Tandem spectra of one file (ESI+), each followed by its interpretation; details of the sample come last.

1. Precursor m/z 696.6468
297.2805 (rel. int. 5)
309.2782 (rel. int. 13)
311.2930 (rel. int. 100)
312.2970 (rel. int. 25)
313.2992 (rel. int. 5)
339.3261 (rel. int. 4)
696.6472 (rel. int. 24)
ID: Ion formula probably C43H86NO5+. Confidence 0.61. Elutes at 0.5 min.
Peak assignments: 696.6472 precursor; 311.2930 C20H39O2+; 309.2782 C20H37O2+; 297.2805 C19H37O2+
Chance of each structure for C43H86NO5 [M]+: 0.30 2-hydroxyethyl-methyl-bis(2-octadecanoyloxyethyl)azanium, CCCCCCCCCCCCCCCCCC(=O)OCC[N+](C)(CCO)CCOC(=O)CCCCCCCCCCCCCCCCC; 0.70 other

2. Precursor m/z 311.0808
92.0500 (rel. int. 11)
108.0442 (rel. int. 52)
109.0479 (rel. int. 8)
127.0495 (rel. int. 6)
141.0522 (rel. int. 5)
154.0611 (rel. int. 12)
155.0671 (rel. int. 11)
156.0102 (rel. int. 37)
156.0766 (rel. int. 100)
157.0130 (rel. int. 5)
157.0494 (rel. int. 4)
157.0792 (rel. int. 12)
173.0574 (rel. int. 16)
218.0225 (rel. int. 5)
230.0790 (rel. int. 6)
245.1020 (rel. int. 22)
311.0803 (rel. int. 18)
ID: [M+H]+ of C12H14N4O4S, probably Sulfadimethoxine, COc1cc(NS(=O)(=O)c2ccc(N)cc2)nc(OC)n1. Class: Benzene and substituted derivatives. Confidence 0.79. Elutes at 5.2 min.
Peak assignments: 311.0803 precursor; 245.1020 C12H13N4O2+ (loss of H2O2S); 218.0225 C6H8N3O4S+ (piece *S(=O)(=O)Nc1cc(OC)nc(OC)n1); 156.0766 C6H10N3O2+ (piece *Nc1cc(OC)nc(OC)n1); 156.0102 C6H6NO2S+ (piece *S(=O)(=O)c1ccc(N)cc1); 154.0611 C6H8N3O2+ (piece *Nc1cc(OC)nc(OC)n1); 127.0495 C5H7N2O2+; 108.0442 C6H6NO+; 92.0500 C6H6N+ (piece *c1ccc(N)cc1)
Chance of each structure for C12H14N4O4S [M+H]+: 0.79 Sulfadimethoxine, COc1cc(NS(=O)(=O)c2ccc(N)cc2)nc(OC)n1; 0.09 sulphamoprine, COc1cc(OC)nc(NS(=O)(=O)c2ccc(N)cc2)n1; 0.05 Sulfadoxine, COc1ncnc(NS(=O)(=O)c2ccc(N)cc2)c1OC; 0.07 other

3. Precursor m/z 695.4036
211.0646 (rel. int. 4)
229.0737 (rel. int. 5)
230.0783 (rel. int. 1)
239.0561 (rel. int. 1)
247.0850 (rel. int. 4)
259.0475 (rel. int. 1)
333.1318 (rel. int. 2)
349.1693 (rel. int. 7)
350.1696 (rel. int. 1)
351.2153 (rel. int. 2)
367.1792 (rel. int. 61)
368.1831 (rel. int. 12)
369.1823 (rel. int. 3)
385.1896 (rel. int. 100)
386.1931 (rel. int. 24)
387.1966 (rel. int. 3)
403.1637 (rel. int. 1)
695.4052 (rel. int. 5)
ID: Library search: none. No formula scored well. Elutes at 6.8 min.

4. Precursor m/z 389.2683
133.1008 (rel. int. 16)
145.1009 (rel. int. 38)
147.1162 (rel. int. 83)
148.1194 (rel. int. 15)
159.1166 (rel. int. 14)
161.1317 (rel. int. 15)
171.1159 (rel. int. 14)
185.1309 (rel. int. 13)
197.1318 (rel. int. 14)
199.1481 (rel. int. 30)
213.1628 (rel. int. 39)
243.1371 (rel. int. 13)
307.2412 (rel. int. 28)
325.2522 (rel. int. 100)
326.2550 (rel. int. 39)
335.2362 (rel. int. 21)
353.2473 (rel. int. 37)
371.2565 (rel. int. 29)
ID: [M+H]+ of C24H36O4; best candidate, uncertain: 3,12-Diketocholanic acid, CC(CCC(=O)O)C1CCC2C3CCC4CC(=O)CCC4(C)C3CC(=O)C12C. Class: Steroids and steroid derivatives. Confidence 0.69. Elutes at 7.2 min.
Peak assignments: 371.2565 C24H35O3+ (loss of H2O); 353.2473 C24H33O2+ (loss of 2 H2O); 335.2362 C24H31O+ (loss of 3 H2O); 325.2522 C23H33O+ (loss of CH2O2 + H2O); 307.2412 C23H31+ (loss of CH6O4); 243.1371 C16H19O2+; 213.1628 C16H21+; 199.1481 C15H19+; 197.1318 C15H17+; 185.1309 C14H17+; 171.1159 C13H15+; 161.1317 C12H17+; 159.1166 C12H15+; 147.1162 C11H15+; 145.1009 C11H13+; 133.1008 C10H13+
Chance of each structure for C24H36O4 [M+H]+: 0.69 3,12-Diketocholanic acid, CC(CCC(=O)O)C1CCC2C3CCC4CC(=O)CCC4(C)C3CC(=O)C12C; 0.03 7,12-Dioxo-5beta-cholan-24-oic acid, CC(CCC(=O)O)C1CCC2C3C(=O)CC4CCCCC4(C)C3CC(=O)C12C; 0.28 other

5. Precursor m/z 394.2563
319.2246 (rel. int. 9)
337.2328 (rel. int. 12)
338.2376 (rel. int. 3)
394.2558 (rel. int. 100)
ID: Ion formula probably C20H37NNaO5+. Confidence 0.58. Elutes at 7.2 min.
Peak assignments: 394.2558 precursor; 337.2328 C18H34NaO4+ (loss of C2H3NO); 319.2246 C18H32NaO3+ (loss of C2H5NO2)

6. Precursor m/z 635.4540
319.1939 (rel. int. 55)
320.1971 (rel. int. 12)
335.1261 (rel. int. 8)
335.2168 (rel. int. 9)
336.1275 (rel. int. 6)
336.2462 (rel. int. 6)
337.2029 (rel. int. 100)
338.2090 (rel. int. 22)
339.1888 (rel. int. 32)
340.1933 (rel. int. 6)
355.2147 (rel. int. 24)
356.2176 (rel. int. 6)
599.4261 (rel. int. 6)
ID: Ion formula probably C33H64NO10+. The selected precursor is its M+1 isotope peak. Confidence 0.89. Elutes at 8.5 min.

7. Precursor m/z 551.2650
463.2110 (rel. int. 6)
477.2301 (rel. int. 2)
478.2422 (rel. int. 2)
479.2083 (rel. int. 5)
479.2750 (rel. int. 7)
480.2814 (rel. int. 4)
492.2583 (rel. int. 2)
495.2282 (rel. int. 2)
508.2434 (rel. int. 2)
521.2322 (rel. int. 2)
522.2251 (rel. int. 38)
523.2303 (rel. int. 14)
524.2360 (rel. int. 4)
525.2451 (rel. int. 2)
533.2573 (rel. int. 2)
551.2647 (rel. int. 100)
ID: C33H35N4O4+; most likely C33H34N4O4 as [M+H]+. No structure assigned. Class: Tetrapyrroles and derivatives. Confidence 0.74. Elutes at 8.8 min.
Peak assignments: 551.2647 precursor; 533.2573 C33H33N4O3+ (loss of H2O); 525.2451 C31H33N4O4+ (loss of C2H2); 495.2282 C31H31N2O4+ (loss of C2H4N2); 479.2750 C31H35N4O+ (loss of C2O3); 479.2083 C29H27N4O3+ (loss of C4H8O); 478.2422 C32H32NO3+ (loss of CH3N3O); 477.2301 C30H29N4O2+ (loss of C3H6O2); 463.2110 C29H27N4O2+ (loss of C4H8O2)
Chance of each structure for C33H34N4O4 [M+H]+: 0.20 CCCC1=C(C)c2cc3nc(cc4[nH]c(cc5[nH]c6c(c1n2)C(=O)OC(=O)c6c5C)C(CC)C4C)C(C(C)=O)=C3C; 0.05 CCC1=C(C)C2=NC1=CC1=NC3=C(C(=O)OC(=O)C3=C1C)C1=NC(=CC3=NC(=C2)C(CC)=C3C)C(C)C1CCCO (in silico); 0.75 other

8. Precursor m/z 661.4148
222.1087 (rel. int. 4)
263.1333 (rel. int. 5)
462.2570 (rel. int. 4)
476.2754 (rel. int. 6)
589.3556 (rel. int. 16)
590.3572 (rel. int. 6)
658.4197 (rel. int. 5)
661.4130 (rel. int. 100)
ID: C33H58N4NaO8+; most likely C33H58N4O8 as [M+Na]+. No structure assigned. Class: Peptidomimetics. Confidence 0.89. Elutes at 9.3 min.
Chance of each structure for C33H58N4O8 [M+Na]+: 0.14 CC(C)CC1NC(=O)C(C(C)C)NC(=O)CC(C)COC(=O)C(CC(C)C)N(C)C(=O)C(C(C)C)NC(=O)C(C(C)C)OC1=O; 0.05 Sporidesmolide-I, CC(C)CC1N=C(O)C(C(C)C)N=C(O)C(C(C)C)OC(=O)C(CC(C)C)N(C)C(=O)C(C(C)C)N=C(O)C(C(C)C)OC1=O; 0.81 other

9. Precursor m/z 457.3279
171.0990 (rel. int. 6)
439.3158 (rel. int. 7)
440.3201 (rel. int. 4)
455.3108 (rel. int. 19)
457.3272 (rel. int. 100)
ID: Ion formula probably C29H45O4+. The call may need more than this one scan. Elutes at 10.3 min.

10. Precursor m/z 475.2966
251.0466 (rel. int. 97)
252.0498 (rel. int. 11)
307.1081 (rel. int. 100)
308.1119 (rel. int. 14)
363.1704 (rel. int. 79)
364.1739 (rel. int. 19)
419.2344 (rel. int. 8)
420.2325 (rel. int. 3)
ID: [M+H]+ of C28H43O4P; best candidate, uncertain: bis(2,4-ditert-butylphenyl) hydrogen phosphate, CC(C)(C)c1ccc(OP(=O)(O)Oc2ccc(C(C)(C)C)cc2C(C)(C)C)c(C(C)(C)C)c1. Class: Organic phosphoric acids and derivatives. Confidence 0.58. Elutes at 10.4 min.
Peak assignments: 419.2344 C24H36O4P+ (loss of C4H8); 363.1704 C20H28O4P+; 307.1081 C16H20O4P+
Chance of each structure for C28H43O4P [M+H]+: 0.58 bis(2,4-ditert-butylphenyl) hydrogen phosphate, CC(C)(C)c1ccc(OP(=O)(O)Oc2ccc(C(C)(C)C)cc2C(C)(C)C)c(C(C)(C)C)c1; 0.42 other

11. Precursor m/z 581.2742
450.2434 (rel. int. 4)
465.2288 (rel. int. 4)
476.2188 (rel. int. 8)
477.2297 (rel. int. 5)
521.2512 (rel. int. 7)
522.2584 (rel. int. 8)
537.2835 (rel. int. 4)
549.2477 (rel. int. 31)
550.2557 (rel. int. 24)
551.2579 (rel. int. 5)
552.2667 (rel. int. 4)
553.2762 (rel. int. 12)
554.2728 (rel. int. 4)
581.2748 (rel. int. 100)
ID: C34H37N4O5+; most likely C34H36N4O5 as [M+H]+. No structure assigned. This scan alone may not settle the call. Confidence 0.71. Elutes at 10.5 min.
Peak assignments: 581.2748 precursor; 553.2762 C33H37N4O4+ (loss of CO); 549.2477 C33H33N4O4+ (loss of CH4O); 537.2835 C33H37N4O3+ (loss of CO2); 521.2512 C32H33N4O3+ (loss of C2H4O2); 477.2297 C30H29N4O2+; 465.2288 C29H29N4O2+

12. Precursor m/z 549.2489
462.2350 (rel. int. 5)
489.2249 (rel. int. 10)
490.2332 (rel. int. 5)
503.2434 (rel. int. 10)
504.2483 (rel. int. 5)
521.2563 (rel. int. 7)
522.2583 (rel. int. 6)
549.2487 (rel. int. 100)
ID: Ion formula probably C33H33N4O4+. Confidence 0.64. Elutes at 10.5 min.
Peak assignments: 549.2487 precursor; 521.2563 C32H33N4O3+ (loss of CO); 503.2434 C32H31N4O2+ (loss of CH2O2); 489.2249 C31H29N4O2+ (loss of C2H4O2)
Chance of each structure for C33H32N4O4 [M+H]+: 0.21 C=CC1=C(C)c2cc3[nH]c(cc4nc(cc5[nH]c(cc1n2)c(C)c5C=C)C(C)=C4CCC(=O)O)c(CC(=O)O)c3C; 0.15 C=Cc1c(C)c2cc3[nH]c(cc4nc(cc5nc(cc1[nH]2)C(C)=C5CC(=O)O)C(CCC(=O)O)=C4C)c(C)c3C=C; 0.03 C=Cc1c(C)c2cc3nc(c4c5[nH]c(cc6nc(cc1[nH]2)C(C)=C6CC)c(C)c5C(=O)OC4=O)C(CCC=O)C3C (in silico); 0.61 other

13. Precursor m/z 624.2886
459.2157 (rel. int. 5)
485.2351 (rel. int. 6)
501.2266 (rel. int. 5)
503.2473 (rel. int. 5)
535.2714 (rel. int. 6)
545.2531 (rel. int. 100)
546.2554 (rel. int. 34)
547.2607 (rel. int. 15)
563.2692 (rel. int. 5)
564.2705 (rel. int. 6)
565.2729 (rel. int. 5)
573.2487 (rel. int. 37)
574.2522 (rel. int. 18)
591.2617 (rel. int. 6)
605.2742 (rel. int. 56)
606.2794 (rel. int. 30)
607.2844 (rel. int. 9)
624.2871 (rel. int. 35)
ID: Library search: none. Ranked ion formulas (unconfirmed): C27H46NO15+, score 0.52. If C27H46NO15+: peaks explained: 606.2794 C27H44NO14+, 564.2705 C25H42NO13+, 563.2692 C26H43O13+, 545.2531 C26H41O12+, 535.2714 C25H43O12+, 503.2473 C24H39O11+, 501.2266 C24H37O11+, 485.2351 C24H37O10+. Precursor loses H2O to 606.2794. Elutes at 10.8 min.

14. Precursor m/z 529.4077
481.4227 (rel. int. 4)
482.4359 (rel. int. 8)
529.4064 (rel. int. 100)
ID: Ion formula probably C28H58NaO7+. Another ion of the same compound would help confirm this. Elutes at 10.8 min.

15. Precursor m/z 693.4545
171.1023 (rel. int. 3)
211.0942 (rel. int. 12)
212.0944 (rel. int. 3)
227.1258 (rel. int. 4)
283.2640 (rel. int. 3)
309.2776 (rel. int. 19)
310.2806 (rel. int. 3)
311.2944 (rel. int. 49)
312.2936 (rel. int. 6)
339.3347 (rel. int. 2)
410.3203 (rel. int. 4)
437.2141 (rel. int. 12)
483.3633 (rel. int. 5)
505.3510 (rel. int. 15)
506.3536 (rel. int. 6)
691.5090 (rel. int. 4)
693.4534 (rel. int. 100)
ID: Ion formula probably C37H66NaO10+. Elutes at 11.1 min.
Peak assignments: 693.4534 precursor; 437.2141 C21H34NaO8+; 311.2944 C20H39O2+; 283.2640 C18H35O2+; 171.1023 C9H15O3+

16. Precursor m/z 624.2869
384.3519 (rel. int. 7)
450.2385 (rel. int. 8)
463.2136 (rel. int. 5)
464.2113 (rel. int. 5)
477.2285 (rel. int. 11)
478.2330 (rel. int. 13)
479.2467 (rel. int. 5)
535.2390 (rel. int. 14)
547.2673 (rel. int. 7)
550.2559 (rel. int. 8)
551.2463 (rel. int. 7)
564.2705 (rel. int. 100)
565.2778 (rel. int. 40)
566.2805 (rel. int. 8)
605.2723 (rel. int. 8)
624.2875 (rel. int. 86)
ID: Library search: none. No formula scored well. Precursor loses C2H4O2 to 564.2705, C6H10O4 to 478.2330. Elutes at 11.2 min.

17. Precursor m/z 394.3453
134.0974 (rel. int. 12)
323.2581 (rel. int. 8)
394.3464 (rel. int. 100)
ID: [M+H]+ of C28H43N; best candidate, uncertain: DODPA, CC(C)(C)CC(C)(C)c1ccc(Nc2ccc(C(C)(C)CC(C)(C)C)cc2)cc1. Class: Benzene and substituted derivatives. Confidence 0.53. Elutes at 12.1 min.
Peak assignments: 394.3464 precursor; 134.0974 C9H12N+
Chance of each structure for C28H43N [M+H]+: 0.53 DODPA, CC(C)(C)CC(C)(C)c1ccc(Nc2ccc(C(C)(C)CC(C)(C)C)cc2)cc1; 0.08 CCCCCC(C)(C)c1ccc(Nc2ccc(C(C)(C)CCCCC)cc2)cc1; 0.06 CCC(C)(C)C(C)(C)c1ccc(Nc2ccc(C(C)(C)C(C)(C)CC)cc2)cc1; 0.33 other

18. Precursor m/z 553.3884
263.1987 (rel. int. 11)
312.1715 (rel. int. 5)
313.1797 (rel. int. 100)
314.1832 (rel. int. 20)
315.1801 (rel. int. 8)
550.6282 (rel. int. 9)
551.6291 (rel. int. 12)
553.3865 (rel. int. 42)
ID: C30H58NaO5S+; most likely C30H58O5S as [M+Na]+. No structure assigned. Confidence 0.70. Elutes at 12.4 min.
Chance of each structure for C30H58O5S [M+Na]+: 0.37 Didodecyl 3,3'-sulphinylbispropionate, CCCCCCCCCCCCOC(=O)CC[S+]([O-])CCC(=O)OCCCCCCCCCCCC; 0.63 other

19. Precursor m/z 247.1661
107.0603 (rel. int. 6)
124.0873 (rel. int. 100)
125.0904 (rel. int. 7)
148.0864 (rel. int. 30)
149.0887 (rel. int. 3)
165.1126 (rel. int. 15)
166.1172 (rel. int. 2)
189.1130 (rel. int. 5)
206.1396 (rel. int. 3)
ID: Ion formula probably C12H19N6+. Confidence 0.74. Elutes at 14.3 min.
Peak assignments: 189.1130 C10H13N4+ (loss of C2H6N2); 165.1126 C8H13N4+ (loss of C4H6N2); 148.0864 C8H10N3+ (loss of C4H9N3); 124.0873 C6H10N3+; 107.0603 C6H7N2+

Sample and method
Study organism: Homo sapiens
MS platform: maXis
Dataset: Mattress Dust
